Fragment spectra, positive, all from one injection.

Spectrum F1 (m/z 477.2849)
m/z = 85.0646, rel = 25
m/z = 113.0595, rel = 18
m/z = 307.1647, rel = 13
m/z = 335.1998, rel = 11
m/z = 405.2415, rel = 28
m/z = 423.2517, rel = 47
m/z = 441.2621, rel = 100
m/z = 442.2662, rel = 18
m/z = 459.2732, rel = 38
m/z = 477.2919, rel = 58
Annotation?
By mass alone: 113.0595 C6H9O2+, 85.0646 C5H9O+. RT = 269 s

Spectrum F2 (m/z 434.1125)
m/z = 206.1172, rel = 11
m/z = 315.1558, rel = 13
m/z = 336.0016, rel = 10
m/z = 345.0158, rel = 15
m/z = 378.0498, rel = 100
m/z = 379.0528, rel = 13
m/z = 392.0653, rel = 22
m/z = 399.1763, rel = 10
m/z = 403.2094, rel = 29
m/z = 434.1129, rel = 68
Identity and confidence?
Neutral losses: C3H6 to 392.0653, C4H8 to 378.0498. RT = 263 s

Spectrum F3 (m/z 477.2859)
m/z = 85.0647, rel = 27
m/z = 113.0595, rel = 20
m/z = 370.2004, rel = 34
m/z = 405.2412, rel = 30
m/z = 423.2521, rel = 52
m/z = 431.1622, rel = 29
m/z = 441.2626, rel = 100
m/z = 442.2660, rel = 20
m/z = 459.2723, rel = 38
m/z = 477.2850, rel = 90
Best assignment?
By mass alone: 113.0595 C6H9O2+, 85.0647 C5H9O+. RT = 245 s

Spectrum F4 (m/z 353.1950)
m/z = 95.0490, rel = 8, id = C6H7O+
m/z = 105.0697, rel = 8, id = C8H9+
m/z = 111.0439, rel = 100, id = C6H7O2+
m/z = 129.0544, rel = 32, id = C6H9O3+
m/z = 135.1166, rel = 12, id = C10H15+
m/z = 145.1009, rel = 26, id = C11H13+
m/z = 150.0910, rel = 7
m/z = 163.1114, rel = 26, id = C11H15O+
m/z = 275.1637, rel = 12, id = C17H23O3+ loss of C2H6O3
m/z = 293.1742, rel = 46, id = C17H25O4+ loss of C2H4O2
Identity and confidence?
Tentative composition C19H29O6+. A better scan would help confirm this. (p = 0.74). RT = 249 s

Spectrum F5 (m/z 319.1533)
m/z = 107.0853, rel = 16, id = C8H11+
m/z = 139.0387, rel = 19, id = C7H7O3+
m/z = 153.0179, rel = 23, id = C7H5O4+
m/z = 155.0335, rel = 22, id = C7H7O4+
m/z = 195.0648, rel = 22, id = C10H11O4+
m/z = 207.0648, rel = 15, id = C11H11O4+
m/z = 233.0802, rel = 13, id = C13H13O4+ loss of C5H10O
m/z = 272.0800, rel = 40
m/z = 301.1427, rel = 93, id = C18H21O4+ loss of H2O
m/z = 319.1531, rel = 100, id = precursor
Which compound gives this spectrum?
C18H23O5+; most likely C18H22O5 as [M+H]+. No structure assigned. (p = 0.89). RT = 247 s

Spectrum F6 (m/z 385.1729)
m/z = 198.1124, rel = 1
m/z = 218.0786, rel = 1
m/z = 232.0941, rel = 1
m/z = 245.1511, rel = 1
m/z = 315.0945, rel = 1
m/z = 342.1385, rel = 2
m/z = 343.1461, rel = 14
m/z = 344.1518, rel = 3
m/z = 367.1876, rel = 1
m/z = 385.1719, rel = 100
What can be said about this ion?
Tentative composition C19H26N2NaO5+. A better scan would help confirm this. RT = 239 s

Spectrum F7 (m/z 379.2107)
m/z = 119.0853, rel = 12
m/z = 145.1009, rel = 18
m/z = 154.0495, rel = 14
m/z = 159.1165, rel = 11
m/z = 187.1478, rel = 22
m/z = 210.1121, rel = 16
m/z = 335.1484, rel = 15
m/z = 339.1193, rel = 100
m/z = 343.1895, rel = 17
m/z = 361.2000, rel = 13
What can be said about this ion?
Ion formula C21H31O6+; adduct and structure open. A better scan would help confirm this. Some main peaks are unassigned, so the spectrum may be mixed. RT = 250 s

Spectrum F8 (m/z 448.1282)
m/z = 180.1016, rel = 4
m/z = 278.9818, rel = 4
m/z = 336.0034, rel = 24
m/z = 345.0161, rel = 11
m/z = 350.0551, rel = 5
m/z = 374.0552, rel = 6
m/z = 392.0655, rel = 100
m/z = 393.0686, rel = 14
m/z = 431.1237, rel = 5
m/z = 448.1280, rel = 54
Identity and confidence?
Reads as metal adduct ion. (p = 0.50). RT = 246 s

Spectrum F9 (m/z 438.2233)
m/z = 181.0491, rel = 4, id = C9H9O4+
m/z = 210.0368, rel = 17, id = C7H9NNaO5+
m/z = 248.1039, rel = 5, id = C15H15NNaO+
m/z = 303.1582, rel = 49, id = C18H23O4+
m/z = 304.1616, rel = 17
m/z = 329.1375, rel = 12, id = C19H21O5+
m/z = 394.1976, rel = 33, id = C22H29NNaO4+ loss of C2H4O
m/z = 395.2013, rel = 5
m/z = 420.2135, rel = 4, id = C24H31NNaO4+ loss of H2O
m/z = 438.2238, rel = 100, id = precursor
Best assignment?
C24H33NNaO5+; most likely C24H33NO5 as [M+Na]+. No structure assigned. A better scan would help confirm this. (p = 0.84). RT = 289 s

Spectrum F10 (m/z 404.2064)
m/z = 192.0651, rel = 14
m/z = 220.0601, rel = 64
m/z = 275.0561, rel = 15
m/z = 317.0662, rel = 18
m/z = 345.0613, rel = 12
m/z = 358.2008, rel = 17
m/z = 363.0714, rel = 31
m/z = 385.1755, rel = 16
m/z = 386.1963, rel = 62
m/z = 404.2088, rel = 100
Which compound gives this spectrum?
Neutral losses: H2O to 386.1963, CH2O2 to 358.2008. RT = 261 s

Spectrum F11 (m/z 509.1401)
m/z = 177.9987, rel = 16
m/z = 217.1219, rel = 18, id = C14H17O2+
m/z = 233.0044, rel = 22, id = C9H6NaO6+
m/z = 233.1167, rel = 25, id = C14H17O3+
m/z = 275.0150, rel = 20, id = C11H8NaO7+
m/z = 300.0680, rel = 15
m/z = 303.0096, rel = 18, id = C12H8NaO8+
m/z = 449.0819, rel = 13, id = C22H18NaO9+ loss of C3H8O
m/z = 491.1298, rel = 36, id = C25H24NaO9+ loss of H2O
m/z = 509.1397, rel = 100, id = precursor
Best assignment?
C25H26NaO10+; most likely C25H26O10 as [M+Na]+. No structure assigned. A better scan would help confirm this. (p = 0.84). RT = 257 s

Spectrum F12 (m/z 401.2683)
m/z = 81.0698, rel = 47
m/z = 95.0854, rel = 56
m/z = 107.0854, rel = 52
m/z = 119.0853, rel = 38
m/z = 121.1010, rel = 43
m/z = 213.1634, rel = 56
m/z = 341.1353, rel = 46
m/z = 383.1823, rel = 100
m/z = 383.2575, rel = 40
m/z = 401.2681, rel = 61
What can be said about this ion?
Neutral losses: H2O to 383.2575. By mass alone: 121.1010 C9H13+, 119.0853 C9H11+, 107.0854 C8H11+, 95.0854 C7H11+, 81.0698 C6H9+. RT = 265 s

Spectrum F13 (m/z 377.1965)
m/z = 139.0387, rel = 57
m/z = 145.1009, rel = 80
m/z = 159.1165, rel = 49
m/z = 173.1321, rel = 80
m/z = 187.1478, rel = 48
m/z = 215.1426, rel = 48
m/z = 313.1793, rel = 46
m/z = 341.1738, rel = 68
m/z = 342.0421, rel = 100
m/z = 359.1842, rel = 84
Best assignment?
By mass alone: 173.1321 C13H17+, 159.1165 C12H15+, 145.1009 C11H13+, 139.0387 C7H7O3+. RT = 272 s

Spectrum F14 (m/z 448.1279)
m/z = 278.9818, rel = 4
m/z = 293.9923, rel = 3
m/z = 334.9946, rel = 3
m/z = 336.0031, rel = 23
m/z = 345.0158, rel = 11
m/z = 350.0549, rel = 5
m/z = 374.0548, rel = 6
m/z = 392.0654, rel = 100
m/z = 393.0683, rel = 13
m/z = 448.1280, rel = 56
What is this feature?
Reads as metal adduct ion. (p = 0.50). RT = 289 s

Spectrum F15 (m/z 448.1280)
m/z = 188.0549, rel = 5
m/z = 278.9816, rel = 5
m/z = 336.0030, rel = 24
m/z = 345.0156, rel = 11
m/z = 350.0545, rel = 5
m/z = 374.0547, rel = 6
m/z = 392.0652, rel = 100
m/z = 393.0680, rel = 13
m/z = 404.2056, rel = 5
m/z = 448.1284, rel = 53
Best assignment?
Reads as metal adduct ion. (p = 0.50). RT = 257 s

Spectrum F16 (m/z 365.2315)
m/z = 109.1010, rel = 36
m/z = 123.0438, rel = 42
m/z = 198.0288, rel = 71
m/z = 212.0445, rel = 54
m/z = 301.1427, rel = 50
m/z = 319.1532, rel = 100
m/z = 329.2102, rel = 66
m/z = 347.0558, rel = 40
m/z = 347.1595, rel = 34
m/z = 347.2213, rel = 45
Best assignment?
Neutral losses: H2O to 347.2213, 2 H2O to 329.2102. By mass alone: 123.0438 C7H7O2+, 109.1010 C8H13+. RT = 264 s

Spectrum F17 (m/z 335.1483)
m/z = 81.0698, rel = 7, id = C6H9+
m/z = 95.0490, rel = 5, id = C6H7O+
m/z = 191.0699, rel = 5, id = C11H11O3+
m/z = 270.0419, rel = 8
m/z = 288.0522, rel = 8
m/z = 293.0577, rel = 11
m/z = 294.0607, rel = 5
m/z = 299.1270, rel = 15, id = C18H19O4+ loss of 2 H2O
m/z = 317.1374, rel = 28, id = C18H21O5+ loss of H2O
m/z = 335.1480, rel = 100, id = precursor
Best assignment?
C18H23O6+; most likely C18H22O6 as [M+H]+. No structure assigned. (p = 0.77). RT = 244 s

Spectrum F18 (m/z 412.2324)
m/z = 136.0755, rel = 65
m/z = 145.1010, rel = 23, id = C11H13+
m/z = 173.1322, rel = 24, id = C13H17+
m/z = 201.1270, rel = 23, id = C14H17O+
m/z = 204.0652, rel = 30, id = C11H10NO3+
m/z = 215.1426, rel = 36, id = C15H19O+
m/z = 243.1377, rel = 23
m/z = 341.1740, rel = 42, id = C21H25O4+ loss of H9NO3
m/z = 352.1897, rel = 100
m/z = 359.1845, rel = 57, id = C21H27O5+ loss of 2 H2O + NH3
What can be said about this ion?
Tentative composition C21H34NO7+. (p = 0.58). RT = 273 s

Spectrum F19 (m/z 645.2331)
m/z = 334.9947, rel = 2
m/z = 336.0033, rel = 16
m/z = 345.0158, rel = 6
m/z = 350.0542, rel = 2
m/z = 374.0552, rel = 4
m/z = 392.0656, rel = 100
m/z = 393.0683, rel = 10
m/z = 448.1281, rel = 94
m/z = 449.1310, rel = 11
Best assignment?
Tentative composition C33H39O13+. The selected precursor is its M+2 isotope peak. RT = 246 s

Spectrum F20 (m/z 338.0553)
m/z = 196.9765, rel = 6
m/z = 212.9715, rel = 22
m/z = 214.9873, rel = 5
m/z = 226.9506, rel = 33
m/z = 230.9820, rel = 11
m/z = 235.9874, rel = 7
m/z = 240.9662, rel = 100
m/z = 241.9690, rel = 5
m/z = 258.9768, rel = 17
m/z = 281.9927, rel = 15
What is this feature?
Reads as inorganic or metal-containing ion. (p = 0.80). RT = 282 s

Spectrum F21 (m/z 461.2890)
m/z = 85.0646, rel = 17, id = C5H9O+
m/z = 307.1645, rel = 15
m/z = 311.1996, rel = 16, id = C21H27O2+
m/z = 337.2152, rel = 16
m/z = 401.1685, rel = 15
m/z = 407.2569, rel = 49, id = C27H35O3+ loss of 3 H2O
m/z = 425.2674, rel = 100, id = C27H37O4+ loss of 2 H2O
m/z = 426.2709, rel = 16
m/z = 443.2777, rel = 38, id = C27H39O5+ loss of H2O
m/z = 461.2880, rel = 73, id = precursor
What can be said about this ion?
C27H41O6+; most likely C27H40O6 as [M+H]+. No structure assigned. Class: Steroids and steroid derivatives. (p = 0.77). RT = 267 s

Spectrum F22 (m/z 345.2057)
m/z = 109.1011, rel = 43, id = C8H13+
m/z = 145.1010, rel = 31, id = C11H13+
m/z = 147.1165, rel = 26, id = C11H15+
m/z = 177.0882, rel = 29
m/z = 178.0440, rel = 100
m/z = 187.1479, rel = 54, id = C14H19+
m/z = 192.0596, rel = 67
m/z = 201.1636, rel = 26, id = C15H21+
m/z = 327.1947, rel = 28, id = C21H27O3+ loss of H2O
m/z = 345.2065, rel = 55, id = precursor
What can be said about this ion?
Ion formula C21H29O4+; adduct and structure open. (p = 0.94). RT = 264 s

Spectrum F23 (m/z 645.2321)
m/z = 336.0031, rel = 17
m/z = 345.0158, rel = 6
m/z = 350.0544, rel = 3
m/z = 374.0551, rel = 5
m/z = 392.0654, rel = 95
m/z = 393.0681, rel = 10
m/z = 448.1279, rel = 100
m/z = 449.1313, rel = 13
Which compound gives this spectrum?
Tentative composition C33H39O13+. The selected precursor is its M+2 isotope peak. RT = 290 s

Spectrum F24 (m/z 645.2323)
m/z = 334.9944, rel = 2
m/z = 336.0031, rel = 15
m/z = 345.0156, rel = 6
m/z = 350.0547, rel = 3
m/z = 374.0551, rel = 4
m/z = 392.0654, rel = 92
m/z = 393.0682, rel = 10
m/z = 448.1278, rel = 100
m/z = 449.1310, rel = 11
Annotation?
Tentative composition C33H39O13+. The selected precursor is its M+2 isotope peak. RT = 280 s

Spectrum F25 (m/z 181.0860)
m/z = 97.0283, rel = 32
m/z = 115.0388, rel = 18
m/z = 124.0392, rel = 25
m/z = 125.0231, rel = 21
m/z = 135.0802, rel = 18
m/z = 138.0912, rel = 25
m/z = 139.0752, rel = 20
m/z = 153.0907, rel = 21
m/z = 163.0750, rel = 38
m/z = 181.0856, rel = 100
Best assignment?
Neutral losses: H2O to 163.0750, CO to 153.0907, C2H2O to 139.0752, C4H8 to 125.0231. By mass alone: 139.0752 C8H11O2+, 135.0802 C9H11O+, 125.0231 C6H5O3+, 124.0392 C6H6NO2+, 115.0388 C5H7O3+, 97.0283 C5H5O2+. RT = 246 s

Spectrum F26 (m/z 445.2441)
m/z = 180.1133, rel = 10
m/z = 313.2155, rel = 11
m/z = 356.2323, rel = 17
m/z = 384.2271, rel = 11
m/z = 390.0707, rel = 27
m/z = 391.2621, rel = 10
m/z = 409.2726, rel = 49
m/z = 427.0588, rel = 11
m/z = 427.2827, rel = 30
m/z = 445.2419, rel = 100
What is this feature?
Unknown. RT = 270 s

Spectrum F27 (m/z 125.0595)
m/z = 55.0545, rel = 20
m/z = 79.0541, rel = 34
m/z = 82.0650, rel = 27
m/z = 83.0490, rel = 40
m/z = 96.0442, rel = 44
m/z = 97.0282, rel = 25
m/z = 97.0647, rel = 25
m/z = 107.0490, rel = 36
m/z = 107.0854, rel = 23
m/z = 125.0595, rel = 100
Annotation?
Neutral losses: H2O to 107.0490, C2H4 to 97.0282, C2H2O to 83.0490, CH2O2 to 79.0541. By mass alone: 107.0490 C7H7O+, 97.0647 C6H9O+, 97.0282 C5H5O2+, 96.0442 C5H6NO+, 83.0490 C5H7O+, 79.0541 C6H7+, 55.0545 C4H7+. RT = 254 s

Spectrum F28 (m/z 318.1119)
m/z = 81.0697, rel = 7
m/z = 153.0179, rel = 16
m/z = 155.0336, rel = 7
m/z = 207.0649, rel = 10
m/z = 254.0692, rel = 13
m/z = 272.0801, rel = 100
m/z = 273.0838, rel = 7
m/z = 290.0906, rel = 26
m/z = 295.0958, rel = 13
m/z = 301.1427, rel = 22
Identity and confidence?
By mass alone: 155.0336 C7H7O4+, 81.0697 C6H9+. RT = 245 s

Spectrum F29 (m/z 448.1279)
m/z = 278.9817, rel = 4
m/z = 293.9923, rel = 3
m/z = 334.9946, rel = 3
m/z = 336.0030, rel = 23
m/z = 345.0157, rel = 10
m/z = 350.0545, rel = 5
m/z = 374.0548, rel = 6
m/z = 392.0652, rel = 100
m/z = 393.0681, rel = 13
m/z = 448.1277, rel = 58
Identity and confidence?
Reads as metal adduct ion. (p = 0.50). RT = 278 s

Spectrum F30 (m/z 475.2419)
m/z = 84.0806, rel = 47, id = C5H10N+
m/z = 110.0962, rel = 24, id = C7H12N+
m/z = 155.1176, rel = 22, id = C8H15N2O+
m/z = 199.1074, rel = 43, id = C9H15N2O3+
m/z = 352.1899, rel = 21, id = C22H26NO3+
m/z = 378.0497, rel = 22
m/z = 415.2217, rel = 85, id = C23H31N2O5+ loss of C2H4O2
m/z = 433.1635, rel = 19
m/z = 434.1120, rel = 23
m/z = 475.2451, rel = 100, id = precursor
Which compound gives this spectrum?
Tentative composition C25H35N2O7+. A better scan would help confirm this. (p = 0.69). RT = 250 s

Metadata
Species: Alternaria
MS platform: Q Exactive
Method: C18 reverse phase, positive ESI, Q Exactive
Time: 3 weeks
Extract: ethyl acetate
Material: fungal culture extract
Dataset: Chemical and Genetic Fungal Diversity
